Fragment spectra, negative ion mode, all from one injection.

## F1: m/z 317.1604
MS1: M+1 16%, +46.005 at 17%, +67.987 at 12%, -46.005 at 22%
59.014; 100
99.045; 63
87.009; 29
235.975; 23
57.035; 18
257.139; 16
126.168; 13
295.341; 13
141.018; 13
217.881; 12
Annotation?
Losses from the precursor: C2H4O2 to 257.139. Assigned ions: 257.139 C13H21O5-, 99.045 C5H7O2-, 87.009 C3H3O3-, 59.014 C2H3O2-, 57.035 C3H5O-. Best ion formula, uncertain: C15H25O7-. Confidence 0.84. Retention time: 1103 s. CE 30.

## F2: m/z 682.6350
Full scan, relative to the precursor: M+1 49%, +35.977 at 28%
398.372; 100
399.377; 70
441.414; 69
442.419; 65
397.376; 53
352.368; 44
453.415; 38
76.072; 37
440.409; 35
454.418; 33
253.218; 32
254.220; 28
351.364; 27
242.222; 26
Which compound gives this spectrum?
Best ion formula, uncertain: C42H84NO5-. Another ion of the same compound would help confirm this. Some main peaks are unassigned, so the spectrum may be mixed. Retention time: 1103 s. CE 30.

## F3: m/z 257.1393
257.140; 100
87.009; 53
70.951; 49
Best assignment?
The ion is C13H21O5-. A better scan would help confirm this. Confidence 0.95. The spectrum may be mixed. Retention time: 1102 s. CE 30.

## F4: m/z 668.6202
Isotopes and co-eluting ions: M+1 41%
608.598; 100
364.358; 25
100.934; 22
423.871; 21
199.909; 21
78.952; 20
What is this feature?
A weak lead: Cer 39:0;O2, C39H79NO3, [M+CH3COO]-. A better scan would help confirm this. Confidence 0.67. Retention time: 1105 s. CE 30.

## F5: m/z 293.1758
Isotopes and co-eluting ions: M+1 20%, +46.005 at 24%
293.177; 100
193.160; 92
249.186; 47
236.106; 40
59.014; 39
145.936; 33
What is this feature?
Losses from the precursor: CO2 to 249.186. Fragments: 249.186 C16H25O2-, 193.160 C13H21O-, 59.014 C2H3O2-. C17H25O4-; most likely C17H26O4 as [M-H]-. No structure assigned. Confidence 0.73. Retention time: 1104 s. CE 30.

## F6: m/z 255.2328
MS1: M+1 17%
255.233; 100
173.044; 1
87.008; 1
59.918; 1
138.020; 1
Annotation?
Best ion formula, uncertain: C16H31O2-. A better scan would help confirm this. Retention time: 1103 s. CE 30.

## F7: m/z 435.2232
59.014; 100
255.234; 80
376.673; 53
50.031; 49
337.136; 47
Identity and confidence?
Best ion formula, uncertain: C20H35O10-. A better scan would help confirm this. The spectrum may be mixed. Retention time: 1105 s. CE 30.

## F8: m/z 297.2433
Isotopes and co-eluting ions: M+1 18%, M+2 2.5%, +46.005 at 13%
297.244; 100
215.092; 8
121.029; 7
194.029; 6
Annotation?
The ion is C18H33O3-. A better scan would help confirm this. Retention time: 1104 s. CE 30.

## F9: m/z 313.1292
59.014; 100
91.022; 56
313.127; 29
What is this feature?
Best ion formula, uncertain: C15H21O7-. Another ion of the same compound would help confirm this. Confidence 0.90. The spectrum may be mixed. Retention time: 1104 s. CE 30.

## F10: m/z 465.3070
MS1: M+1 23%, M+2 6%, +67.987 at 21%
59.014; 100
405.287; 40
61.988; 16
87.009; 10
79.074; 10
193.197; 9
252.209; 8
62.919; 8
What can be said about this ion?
Losses from the precursor: C2H4O2 to 405.287. Candidate ion formulas, none certain: C23H45O9- 0.45. Retention time: 1106 s. CE 30.

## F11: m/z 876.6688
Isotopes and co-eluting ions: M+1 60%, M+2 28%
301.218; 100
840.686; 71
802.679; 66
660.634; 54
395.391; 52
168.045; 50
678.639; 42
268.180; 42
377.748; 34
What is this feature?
Fragment formulas: 678.639 C43H84NO4-, 168.045 C11H6NO-. A weak lead: PE 41:0, C46H92NO8P, [M+CH3COO]-. Retention time: 1104 s. CE 30.

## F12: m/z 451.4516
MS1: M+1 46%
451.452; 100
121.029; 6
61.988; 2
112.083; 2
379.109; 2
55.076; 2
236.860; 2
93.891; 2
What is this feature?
The ion is C30H59O2-. A better scan would help confirm this. Retention time: 1102 s. CE 30.

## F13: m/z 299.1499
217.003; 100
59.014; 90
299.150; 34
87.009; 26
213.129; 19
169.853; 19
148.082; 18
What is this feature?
Best ion formula, uncertain: C15H23O6-. Another ion of the same compound would help confirm this. The spectrum may be mixed. Retention time: 1106 s. CE 30.

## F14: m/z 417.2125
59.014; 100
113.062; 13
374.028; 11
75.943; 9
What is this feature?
Fragment formulas: 113.062 C6H9O2-, 59.014 C2H3O2-. Best ion formula, uncertain: C20H33O9-. Confidence 0.62. The spectrum may be mixed. Retention time: 1104 s. CE 30.

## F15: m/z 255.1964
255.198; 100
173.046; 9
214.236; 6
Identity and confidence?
Best ion formula, uncertain: C15H27O3-. A better scan would help confirm this. The spectrum may be mixed. Retention time: 1101 s. CE 30.

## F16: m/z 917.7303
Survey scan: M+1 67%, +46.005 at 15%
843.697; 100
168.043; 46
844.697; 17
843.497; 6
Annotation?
Fragments: 843.697 C48H96N2O7P-, 168.043 C4H11NO4P-. A weak lead: SM 44:1;O3, C49H99N2O7P, [M+CH3COO]-. Confidence 0.64. Retention time: 1102 s. CE 30.

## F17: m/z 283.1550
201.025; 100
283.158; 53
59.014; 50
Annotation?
Best ion formula, uncertain: C15H23O5-. A better scan would help confirm this. The spectrum may be mixed. Retention time: 1105 s. CE 30.

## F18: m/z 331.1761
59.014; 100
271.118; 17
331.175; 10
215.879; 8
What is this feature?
Main product ions: 271.118 C13H19O6-, 59.014 C2H3O2-. Best ion formula, uncertain: C16H27O7-. Confidence 0.90. The spectrum may be mixed. Retention time: 1104 s. CE 30.

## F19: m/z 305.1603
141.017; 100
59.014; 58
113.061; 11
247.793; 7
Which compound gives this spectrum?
Best ion formula, uncertain: C14H25O7-. A better scan would help confirm this. Some main peaks are unassigned, so the spectrum may be mixed. The spectrum may be mixed. Retention time: 1105 s. CE 30.

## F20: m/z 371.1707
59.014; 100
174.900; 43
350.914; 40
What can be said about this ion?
Best ion formula, uncertain: C18H27O8-. Confidence 0.85. The spectrum may be mixed. Retention time: 1105 s. CE 30.

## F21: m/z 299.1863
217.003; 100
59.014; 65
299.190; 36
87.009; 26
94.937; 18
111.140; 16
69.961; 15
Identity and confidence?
The ion is C16H27O5-. Another ion of the same compound would help confirm this. The spectrum may be mixed. Retention time: 1105 s. CE 30.

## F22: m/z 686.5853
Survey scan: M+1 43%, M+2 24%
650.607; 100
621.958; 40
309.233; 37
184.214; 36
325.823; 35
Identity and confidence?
Likely inorganic or metal-containing ion. Confidence 0.65. Retention time: 1103 s. CE 30.

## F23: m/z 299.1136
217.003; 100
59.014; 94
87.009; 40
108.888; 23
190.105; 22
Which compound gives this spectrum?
Best ion formula, uncertain: C14H19O7-. A better scan would help confirm this. The spectrum may be mixed. Retention time: 1104 s. CE 30.

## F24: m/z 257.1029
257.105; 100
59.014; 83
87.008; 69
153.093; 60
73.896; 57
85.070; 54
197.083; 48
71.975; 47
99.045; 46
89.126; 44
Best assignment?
Losses from the precursor: C2H4O2 to 197.083. Fragments: 99.045 C5H7O2-, 87.008 C3H3O3-, 59.014 C2H3O2-. Best ion formula, uncertain: C12H17O6-. The spectrum may be mixed. Retention time: 1106 s. CE 30.

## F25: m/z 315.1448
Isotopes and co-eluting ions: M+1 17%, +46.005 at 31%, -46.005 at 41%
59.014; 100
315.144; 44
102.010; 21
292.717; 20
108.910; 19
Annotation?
The ion is C15H23O7-. A better scan would help confirm this. Confidence 0.93. Retention time: 1106 s. CE 30.

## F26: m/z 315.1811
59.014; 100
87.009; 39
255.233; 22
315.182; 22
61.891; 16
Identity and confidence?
Assigned ions: 87.009 C3H3O3-, 59.014 C2H3O2-. Best ion formula, uncertain: C16H27O6-. Confidence 0.66. The spectrum may be mixed. Retention time: 1105 s. CE 30.

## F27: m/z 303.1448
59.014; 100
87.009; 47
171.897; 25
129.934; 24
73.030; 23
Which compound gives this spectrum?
Assigned ions: 87.009 C3H3O3-, 59.014 C2H3O2-. Best ion formula, uncertain: C14H23O7-. Confidence 0.55. The spectrum may be mixed. Retention time: 1105 s. CE 30.

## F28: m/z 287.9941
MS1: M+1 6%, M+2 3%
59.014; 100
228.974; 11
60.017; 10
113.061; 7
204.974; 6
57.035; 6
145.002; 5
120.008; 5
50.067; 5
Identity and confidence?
Candidate ion formulas, none certain: C6H11NO8PS- 0.11. Retention time: 1103 s. CE 30.

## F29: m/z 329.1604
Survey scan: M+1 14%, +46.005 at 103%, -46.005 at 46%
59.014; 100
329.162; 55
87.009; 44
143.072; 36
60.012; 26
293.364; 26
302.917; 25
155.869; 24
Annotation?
Best ion formula, uncertain: C16H25O7-. A better scan would help confirm this. Confidence 0.83. Retention time: 1102 s. CE 30.

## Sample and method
Source: Caenorhabditis elegans
Instrument: Thermo Orbitrap ID-X Tribrid
Preparation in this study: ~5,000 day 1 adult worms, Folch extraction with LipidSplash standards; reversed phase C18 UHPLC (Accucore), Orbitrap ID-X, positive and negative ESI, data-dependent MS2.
Sample: medium: NGM plates with OP50, 51 mM NaCl; material: whole worms (day 1 adults); time: day 1 adult; method: negative mode lipidomics, C18; genotype: osm-8(dr170) ptr-23(dr180) double mutant
Dataset: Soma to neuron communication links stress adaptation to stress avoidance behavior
